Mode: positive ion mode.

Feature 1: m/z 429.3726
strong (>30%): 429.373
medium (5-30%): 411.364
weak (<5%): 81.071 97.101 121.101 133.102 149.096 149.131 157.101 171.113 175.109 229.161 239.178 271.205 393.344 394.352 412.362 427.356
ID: Tentative composition C29H49O2+. Retention 8.3 min.

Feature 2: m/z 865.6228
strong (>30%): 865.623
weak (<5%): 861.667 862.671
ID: Tentative composition C44H90NaO14+. This ion alone may not settle the call. Retention 8.1 min.

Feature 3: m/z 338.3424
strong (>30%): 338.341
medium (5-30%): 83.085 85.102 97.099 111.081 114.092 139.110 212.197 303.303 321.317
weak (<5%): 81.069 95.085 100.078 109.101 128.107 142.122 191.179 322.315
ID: Ion C22H44NO+, likely [M+H]+ of C22H43NO; structure open. Retention 8.2 min.

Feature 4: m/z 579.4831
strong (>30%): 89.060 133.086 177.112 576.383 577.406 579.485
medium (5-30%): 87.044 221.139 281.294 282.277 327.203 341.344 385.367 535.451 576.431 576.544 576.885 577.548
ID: Tentative composition C32H67O8+. This scan alone may not settle the call. Retention 8.3 min.

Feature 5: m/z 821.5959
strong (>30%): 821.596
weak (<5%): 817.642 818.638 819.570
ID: Tentative composition C42H86NaO13+. This ion alone may not settle the call. Retention 8.2 min.

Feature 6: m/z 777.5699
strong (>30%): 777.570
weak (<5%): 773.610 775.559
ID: Tentative composition C40H82NaO12+. This ion alone may not settle the call. Retention 8.2 min.

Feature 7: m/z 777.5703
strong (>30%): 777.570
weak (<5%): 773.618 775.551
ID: Tentative composition C40H82NaO12+. This ion alone may not settle the call. Retention 8.2 min.

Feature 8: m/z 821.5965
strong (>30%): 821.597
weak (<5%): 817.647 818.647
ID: Tentative composition C42H86NaO13+. This ion alone may not settle the call. Retention 8.2 min.

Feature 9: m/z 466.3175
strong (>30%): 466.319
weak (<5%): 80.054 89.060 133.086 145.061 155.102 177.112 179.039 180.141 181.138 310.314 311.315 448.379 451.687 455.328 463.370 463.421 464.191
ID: Small ions: 145.061 C5H9N2O3+, 133.086 C6H13O3+, 89.060 C4H9O2+. Commonly read as 133.086 (polyethylene glycol unit), 89.060 (polyethylene glycol unit), though other structures fit. No formula scored well. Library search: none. Retention 8.2 min.

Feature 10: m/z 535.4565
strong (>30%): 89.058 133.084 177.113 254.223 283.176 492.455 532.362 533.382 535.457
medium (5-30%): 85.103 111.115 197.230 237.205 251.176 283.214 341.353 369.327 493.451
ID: Tentative composition C30H63O7+. Retention 8.3 min.

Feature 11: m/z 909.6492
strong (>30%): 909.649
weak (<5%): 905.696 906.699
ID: Tentative composition C46H94NaO15+. This ion alone may not settle the call. Retention 8.1 min.

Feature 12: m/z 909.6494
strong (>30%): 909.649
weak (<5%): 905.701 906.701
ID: Tentative composition C46H94NaO15+. This ion alone may not settle the call. Retention 8.2 min.

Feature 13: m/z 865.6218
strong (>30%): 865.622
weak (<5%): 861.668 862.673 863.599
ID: Tentative composition C44H90NaO14+. This ion alone may not settle the call. Retention 8.2 min.

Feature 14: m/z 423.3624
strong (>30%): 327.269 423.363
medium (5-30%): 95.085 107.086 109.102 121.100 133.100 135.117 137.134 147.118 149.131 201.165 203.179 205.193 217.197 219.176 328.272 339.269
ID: Ion C30H47O+, likely [M+H]+ of C30H46O; structure open. Retention 8.2 min.
Peak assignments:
- m/z 423.363 C30H47O+ (precursor)
- m/z 339.269 C24H35O+
- m/z 327.269 C23H35O+
- m/z 203.179 C15H23+
- m/z 135.117 C10H15+
- m/z 133.100 C10H13+
- m/z 121.100 C9H13+
- m/z 109.102 C8H13+
- m/z 107.086 C8H11+
- m/z 95.085 C7H11+

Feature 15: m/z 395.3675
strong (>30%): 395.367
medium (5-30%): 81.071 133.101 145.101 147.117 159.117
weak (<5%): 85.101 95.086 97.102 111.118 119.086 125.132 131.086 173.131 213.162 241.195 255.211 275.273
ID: Tentative composition C29H47+. Retention 8.2 min.
Peak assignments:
- m/z 395.367 C29H47+ (precursor)
- m/z 275.273 C20H35+
- m/z 255.211 C19H27+
- m/z 241.195 C18H25+
- m/z 159.117 C12H15+
- m/z 147.117 C11H15+
- m/z 145.101 C11H13+
- m/z 133.101 C10H13+
- m/z 131.086 C10H11+
- m/z 125.132 C9H17+
- m/z 119.086 C9H11+
- m/z 97.102 C7H13+
- m/z 95.086 C7H11+
- m/z 85.101 C6H13+
- m/z 81.071 C6H9+
Chance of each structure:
- Ikshusterol, CCC(CCC(C)C1CCC2C3C(O)C=C4CC(O)CCC4(C)C3CCC12C)C(C)C as [M+H-2H2O]+: 19%
- Stigmast-4-ene-3,6-diol, CCC(CCC(C)C1CCC2C3CC(O)C4=CC(O)CCC4(C)C3CCC12C)C(C)C as [M+H-2H2O]+: 4%
- CCC(CCC(C)C1CCC2C3C=CC4=CC=CCC4(C)C3CCC12C)C(C)C as [M+H]+: 4%
- other: 73%

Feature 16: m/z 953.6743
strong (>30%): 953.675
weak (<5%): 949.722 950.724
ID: Tentative composition C48H98NaO16+. This ion alone may not settle the call. Retention 8.1 min.

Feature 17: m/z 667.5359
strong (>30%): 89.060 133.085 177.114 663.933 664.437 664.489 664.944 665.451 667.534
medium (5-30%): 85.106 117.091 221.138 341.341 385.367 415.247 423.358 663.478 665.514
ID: Tentative composition C36H75O10+. Retention 8.2 min.

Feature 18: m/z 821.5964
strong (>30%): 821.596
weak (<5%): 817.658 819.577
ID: Tentative composition C42H86NaO13+. This ion alone may not settle the call. Retention 8.2 min.

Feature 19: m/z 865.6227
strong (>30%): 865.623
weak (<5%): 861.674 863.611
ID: Tentative composition C44H90NaO14+. This ion alone may not settle the call. Retention 8.1 min.

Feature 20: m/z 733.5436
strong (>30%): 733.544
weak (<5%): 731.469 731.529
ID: Tentative composition C38H78NaO11+. This ion alone may not settle the call. Retention 8.2 min.

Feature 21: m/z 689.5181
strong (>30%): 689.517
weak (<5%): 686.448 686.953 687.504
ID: Tentative composition C36H74NaO10+. This ion alone may not settle the call. Retention 8.2 min.

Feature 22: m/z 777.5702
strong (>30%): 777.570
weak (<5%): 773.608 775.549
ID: The ion is C40H82NaO12+. This ion alone may not settle the call. Retention 8.2 min.

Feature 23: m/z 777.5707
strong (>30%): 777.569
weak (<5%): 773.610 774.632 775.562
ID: Tentative composition C40H82NaO12+. This ion alone may not settle the call. Retention 8.2 min.

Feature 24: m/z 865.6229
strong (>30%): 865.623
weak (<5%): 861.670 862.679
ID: Tentative composition C44H90NaO14+. This ion alone may not settle the call. Retention 8.2 min.

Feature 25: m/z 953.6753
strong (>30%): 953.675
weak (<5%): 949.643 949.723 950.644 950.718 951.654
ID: The ion is C48H98NaO16+. This ion alone may not settle the call. Retention 8.1 min.
